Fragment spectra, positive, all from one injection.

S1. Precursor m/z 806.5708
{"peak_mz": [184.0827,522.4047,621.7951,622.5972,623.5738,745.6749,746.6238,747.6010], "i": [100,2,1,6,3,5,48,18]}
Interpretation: Tentative composition C46H81NO8P+. Retention 17.9 min.

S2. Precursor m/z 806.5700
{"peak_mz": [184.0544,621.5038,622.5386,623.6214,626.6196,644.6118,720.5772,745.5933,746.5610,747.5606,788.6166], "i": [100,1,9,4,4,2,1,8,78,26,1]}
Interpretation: Tentative composition C46H81NO8P+. Retention 18.0 min.

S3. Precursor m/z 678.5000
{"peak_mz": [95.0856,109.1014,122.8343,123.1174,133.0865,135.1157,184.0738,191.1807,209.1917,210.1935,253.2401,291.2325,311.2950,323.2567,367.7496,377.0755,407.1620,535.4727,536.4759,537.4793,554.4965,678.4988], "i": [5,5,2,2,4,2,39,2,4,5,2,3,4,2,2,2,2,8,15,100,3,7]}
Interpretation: Tentative composition C36H71NO8P+. The selected precursor is its M+2 isotope peak. Estimated probability 0.58. Retention 18.0 min.

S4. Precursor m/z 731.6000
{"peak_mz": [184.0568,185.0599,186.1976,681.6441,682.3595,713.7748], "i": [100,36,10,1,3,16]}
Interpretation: Tentative composition C41H82N2O6P+. The selected precursor is its M+2 isotope peak. Retention 18.6 min.

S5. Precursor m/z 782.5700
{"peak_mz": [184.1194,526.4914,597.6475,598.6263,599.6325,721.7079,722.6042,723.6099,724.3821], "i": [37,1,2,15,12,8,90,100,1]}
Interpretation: Tentative composition C44H81NO8P+. Some main peaks are unassigned, so the spectrum may be mixed. Retention 19.0 min.

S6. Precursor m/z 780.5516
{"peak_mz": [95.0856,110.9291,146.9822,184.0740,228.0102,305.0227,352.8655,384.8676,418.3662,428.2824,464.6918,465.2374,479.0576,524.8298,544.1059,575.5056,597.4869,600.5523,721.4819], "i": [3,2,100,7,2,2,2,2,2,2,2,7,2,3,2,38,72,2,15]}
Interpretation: C42H80NNaO8P+; most likely C42H80NO8P as [M+Na]+. No structure assigned. Class: Glycerophospholipids. Estimated probability 0.83. Retention 19.1 min.
Peaks: 721.4819: C39H71NaO8P+; 575.5056: C37H67O4+; 465.2374: C23H39NaO6P+; 146.9822: C2H5NaO4P+

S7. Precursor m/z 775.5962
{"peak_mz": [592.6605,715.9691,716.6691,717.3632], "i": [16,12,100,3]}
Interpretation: Tentative composition C42H84N2O8P+. A better scan would help confirm this. Some main peaks are unassigned, so the spectrum may be mixed. Retention 19.4 min.

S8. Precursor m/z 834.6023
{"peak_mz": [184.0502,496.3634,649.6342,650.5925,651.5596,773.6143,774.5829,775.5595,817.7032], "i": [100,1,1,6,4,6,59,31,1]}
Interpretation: C48H85NO8P+; most likely C48H84NO8P as [M+H]+. No structure assigned. A better scan would help confirm this. Estimated probability 0.73. Retention 19.6 min.
Peaks: 774.5829: C46H81NO6P+

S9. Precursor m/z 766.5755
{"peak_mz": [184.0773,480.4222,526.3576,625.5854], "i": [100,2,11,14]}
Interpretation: The ion is C44H81NO7P+. Retention 19.7 min.

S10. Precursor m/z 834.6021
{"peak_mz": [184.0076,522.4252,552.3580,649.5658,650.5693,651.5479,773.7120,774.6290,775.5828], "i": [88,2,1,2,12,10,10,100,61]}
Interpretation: Tentative composition C48H85NO8P+. Retention 19.9 min.

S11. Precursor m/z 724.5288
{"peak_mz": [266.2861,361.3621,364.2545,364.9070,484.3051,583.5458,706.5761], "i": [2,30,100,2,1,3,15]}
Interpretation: Tentative composition C41H75NO7P+. Class: Glycerophospholipids. Estimated probability 0.81. Retention 20.2 min.

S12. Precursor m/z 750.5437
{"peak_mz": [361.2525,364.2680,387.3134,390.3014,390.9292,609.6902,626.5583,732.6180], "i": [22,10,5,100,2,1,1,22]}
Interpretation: A weak lead: PE 38:4, C43H78NO8P, [M+H-H2O]+. Estimated probability 0.58. Retention 20.4 min.
Peaks: 390.3014: C24H40NO3+

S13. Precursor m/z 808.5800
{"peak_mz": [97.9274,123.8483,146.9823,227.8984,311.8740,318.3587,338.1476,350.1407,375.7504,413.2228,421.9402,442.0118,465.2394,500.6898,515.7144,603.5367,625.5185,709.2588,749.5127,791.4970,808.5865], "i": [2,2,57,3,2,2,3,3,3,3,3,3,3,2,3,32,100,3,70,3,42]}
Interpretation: Tentative composition C44H84NNaO8P+. Class: Glycerophospholipids. Estimated probability 0.64. Retention 20.8 min.
Peaks: 808.5865: C44H84NNaO8P+ precursor; 749.5127: C41H75NaO8P+; 146.9823: C2H5NaO4P+

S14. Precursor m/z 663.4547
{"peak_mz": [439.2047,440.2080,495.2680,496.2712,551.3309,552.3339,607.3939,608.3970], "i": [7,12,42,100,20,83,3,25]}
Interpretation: [M+H]+ of C42H63O4P, probably Tris(2,4-di-tert-butylphenyl)phosphate, CC(C)(C)c1ccc(OP(=O)(Oc2ccc(C(C)(C)C)cc2C(C)(C)C)Oc2ccc(C(C)(C)C)cc2C(C)(C)C)c(C(C)(C)C)c1. Retention 21.1 min.

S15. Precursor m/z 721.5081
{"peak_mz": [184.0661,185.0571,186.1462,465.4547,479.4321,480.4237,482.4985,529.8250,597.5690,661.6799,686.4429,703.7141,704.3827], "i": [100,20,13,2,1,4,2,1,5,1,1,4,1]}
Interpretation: Tentative composition C38H73O12+. A better scan would help confirm this. Some main peaks are unassigned, so the spectrum may be mixed. Retention 21.3 min.

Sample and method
Instrument: LTQ Velos ETD
Run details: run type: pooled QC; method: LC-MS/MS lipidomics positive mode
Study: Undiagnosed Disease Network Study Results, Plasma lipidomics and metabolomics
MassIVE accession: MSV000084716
